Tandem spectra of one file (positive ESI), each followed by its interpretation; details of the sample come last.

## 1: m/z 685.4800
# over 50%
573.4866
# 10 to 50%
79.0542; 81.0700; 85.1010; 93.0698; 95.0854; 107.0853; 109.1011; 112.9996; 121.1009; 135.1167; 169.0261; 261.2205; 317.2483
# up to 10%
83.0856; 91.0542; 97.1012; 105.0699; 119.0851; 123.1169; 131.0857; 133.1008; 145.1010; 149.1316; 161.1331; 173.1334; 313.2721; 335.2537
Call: [M+H]+ of C38H69O8P; a weak lead is CCC=CCC=CCC=CCCCCCCCC(=O)OC(COC(=O)CCCCCCCCCCCCCCC)COP(=O)(O)OC or something close to it. Estimated probability 0.56. RT 7.7 min.
Structure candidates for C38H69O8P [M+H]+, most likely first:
  0.56 CCC=CCC=CCC=CCCCCCCCC(=O)OC(COC(=O)CCCCCCCCCCCCCCC)COP(=O)(O)OC
  0.05 CCC=CCC=CCC=CCCCCCCCC(=O)OCC(COP(=O)(O)OC)OC(=O)CCCCCCCCCCCCCCC (in silico)
  0.39 not listed

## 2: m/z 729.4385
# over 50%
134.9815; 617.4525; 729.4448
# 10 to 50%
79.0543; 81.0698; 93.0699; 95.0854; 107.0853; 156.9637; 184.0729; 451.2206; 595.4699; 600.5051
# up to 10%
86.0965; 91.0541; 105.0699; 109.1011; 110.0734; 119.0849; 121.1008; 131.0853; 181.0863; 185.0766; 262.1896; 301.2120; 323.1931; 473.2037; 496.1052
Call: Fragments with one fitting formula: 95.0854 C7H11+, 93.0699 C7H9+, 81.0698 C6H9+. RT 7.7 min.

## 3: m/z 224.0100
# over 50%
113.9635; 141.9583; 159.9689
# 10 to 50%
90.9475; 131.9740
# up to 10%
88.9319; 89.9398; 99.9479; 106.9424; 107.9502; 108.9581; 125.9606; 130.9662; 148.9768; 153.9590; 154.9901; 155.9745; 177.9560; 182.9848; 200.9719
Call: Likely inorganic or metal-containing ion. Estimated probability 0.80. RT 7.8 min.

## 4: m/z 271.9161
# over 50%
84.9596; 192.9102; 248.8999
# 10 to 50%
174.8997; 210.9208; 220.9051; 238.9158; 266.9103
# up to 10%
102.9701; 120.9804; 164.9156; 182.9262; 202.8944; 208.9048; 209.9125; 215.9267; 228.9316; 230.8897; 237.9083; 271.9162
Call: Likely inorganic or metal-containing ion. Estimated probability 0.80. RT 7.8 min.

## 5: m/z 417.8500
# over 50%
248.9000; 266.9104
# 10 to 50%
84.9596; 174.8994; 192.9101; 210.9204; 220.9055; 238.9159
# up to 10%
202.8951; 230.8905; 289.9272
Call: Likely inorganic or metal-containing ion. Estimated probability 0.80. RT 7.8 min.

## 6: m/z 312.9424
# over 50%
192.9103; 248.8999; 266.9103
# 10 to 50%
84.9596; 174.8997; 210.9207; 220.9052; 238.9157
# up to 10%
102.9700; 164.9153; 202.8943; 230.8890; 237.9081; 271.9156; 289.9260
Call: Likely inorganic or metal-containing ion. Estimated probability 0.80. RT 7.8 min.

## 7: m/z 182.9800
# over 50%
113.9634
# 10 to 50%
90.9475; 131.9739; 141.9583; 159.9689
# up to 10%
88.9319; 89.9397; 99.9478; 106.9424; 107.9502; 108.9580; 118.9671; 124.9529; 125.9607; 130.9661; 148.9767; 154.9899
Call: Likely inorganic or metal-containing ion. Estimated probability 0.80. RT 7.8 min.

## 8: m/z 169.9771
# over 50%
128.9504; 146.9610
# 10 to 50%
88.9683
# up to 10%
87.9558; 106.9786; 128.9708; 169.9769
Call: Likely inorganic or metal-containing ion. Estimated probability 0.80. RT 7.8 min.

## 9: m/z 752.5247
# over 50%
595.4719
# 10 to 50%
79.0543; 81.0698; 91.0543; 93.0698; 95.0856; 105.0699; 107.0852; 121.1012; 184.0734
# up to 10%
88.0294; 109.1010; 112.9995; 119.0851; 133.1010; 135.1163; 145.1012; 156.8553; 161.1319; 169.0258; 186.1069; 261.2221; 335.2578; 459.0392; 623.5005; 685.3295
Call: [M+NH4]+ of C42H71O8P; a weak lead is CCC=CCC=CCC=CCC=CCCCCC(=O)OC(COC(=O)CCCCCCCC=CCC=CCCCCCC)COP(=O)(O)OCC or something close to it. Estimated probability 0.52. RT 7.7 min.

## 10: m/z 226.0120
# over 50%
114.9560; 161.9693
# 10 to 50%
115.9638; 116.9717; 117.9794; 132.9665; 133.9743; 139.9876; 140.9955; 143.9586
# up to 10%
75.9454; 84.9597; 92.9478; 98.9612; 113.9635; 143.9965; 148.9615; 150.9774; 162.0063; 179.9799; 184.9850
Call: Likely inorganic or metal-containing ion. Estimated probability 0.80. RT 7.8 min.

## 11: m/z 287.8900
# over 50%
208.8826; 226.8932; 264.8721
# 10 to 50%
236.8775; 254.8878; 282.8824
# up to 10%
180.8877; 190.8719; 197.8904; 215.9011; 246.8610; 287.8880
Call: Likely inorganic or metal-containing ion. Estimated probability 0.80. RT 7.8 min.

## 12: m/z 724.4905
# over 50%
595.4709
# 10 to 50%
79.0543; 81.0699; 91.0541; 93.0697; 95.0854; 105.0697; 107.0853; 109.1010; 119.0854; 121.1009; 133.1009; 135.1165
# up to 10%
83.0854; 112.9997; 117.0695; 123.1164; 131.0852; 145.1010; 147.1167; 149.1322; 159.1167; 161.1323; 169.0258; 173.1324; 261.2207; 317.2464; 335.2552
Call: Tentative composition C38H72NNaO8P+. Another ion of the same compound would help confirm this. Estimated probability 0.90. RT 7.7 min.

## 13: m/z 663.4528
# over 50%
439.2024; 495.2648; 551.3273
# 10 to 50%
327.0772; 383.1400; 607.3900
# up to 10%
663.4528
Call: Ranked ion formulas (unconfirmed): C42H64O4P+ 0.61. If right, neutral C42H63O4P, [M+H]+. Precursor loses C4H8 to 607.3900. RT 7.6 min.

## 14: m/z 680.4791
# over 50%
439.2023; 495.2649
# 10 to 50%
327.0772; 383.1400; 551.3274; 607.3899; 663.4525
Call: [M+NH4]+ of C42H63O4P, probably Tris(2,4-di-tert-butylphenyl)phosphate, CC(C)(C)c1ccc(OP(=O)(Oc2ccc(C(C)(C)C)cc2C(C)(C)C)Oc2ccc(C(C)(C)C)cc2C(C)(C)C)c(C(C)(C)C)c1. Likely class: Organic phosphoric acids and derivatives. Estimated probability 0.84. RT 7.6 min.
Structure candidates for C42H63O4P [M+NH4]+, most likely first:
  0.84 Tris(2,4-di-tert-butylphenyl)phosphate, CC(C)(C)c1ccc(OP(=O)(Oc2ccc(C(C)(C)C)cc2C(C)(C)C)Oc2ccc(C(C)(C)C)cc2C(C)(C)C)c(C(C)(C)C)c1
  0.16 not listed

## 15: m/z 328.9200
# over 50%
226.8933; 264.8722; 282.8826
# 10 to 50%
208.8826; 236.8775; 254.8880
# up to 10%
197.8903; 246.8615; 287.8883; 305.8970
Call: Likely inorganic or metal-containing ion. Estimated probability 0.80. RT 7.8 min.

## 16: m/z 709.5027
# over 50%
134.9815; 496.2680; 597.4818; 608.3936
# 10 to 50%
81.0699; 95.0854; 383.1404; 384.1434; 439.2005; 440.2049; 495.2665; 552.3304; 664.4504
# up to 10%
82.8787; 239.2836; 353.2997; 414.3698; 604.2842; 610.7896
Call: Fragments with one fitting formula: 95.0854 C7H11+, 81.0699 C6H9+. RT 7.6 min.

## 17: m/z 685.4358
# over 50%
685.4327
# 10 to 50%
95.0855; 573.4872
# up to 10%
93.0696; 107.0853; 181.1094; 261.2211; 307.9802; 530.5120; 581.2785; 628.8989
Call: The ion is C42H63NaO4P+. Another ion of the same compound would help confirm this. RT 7.6 min.

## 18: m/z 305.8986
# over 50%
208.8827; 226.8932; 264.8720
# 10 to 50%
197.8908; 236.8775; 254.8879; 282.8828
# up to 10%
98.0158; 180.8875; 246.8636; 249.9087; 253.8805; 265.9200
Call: Likely inorganic or metal-containing ion. Estimated probability 0.80. RT 7.8 min.

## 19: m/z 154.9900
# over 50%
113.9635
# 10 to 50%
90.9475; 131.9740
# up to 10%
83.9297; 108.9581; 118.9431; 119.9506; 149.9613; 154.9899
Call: Likely inorganic or metal-containing ion. Estimated probability 0.80. RT 7.8 min.

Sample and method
Source: Cucumis melo
Mass spectrometer: Q Exactive
Extract: methanol
Time: 5 days after seed treatment
Material: radicle section (root)
Treatment: Bacillus subtilis pks mutant
Root section: inicio
Study: Roots metabolome analysis bacteria
Keywords: roots, muskmelon, bacillus subtilis, pgp
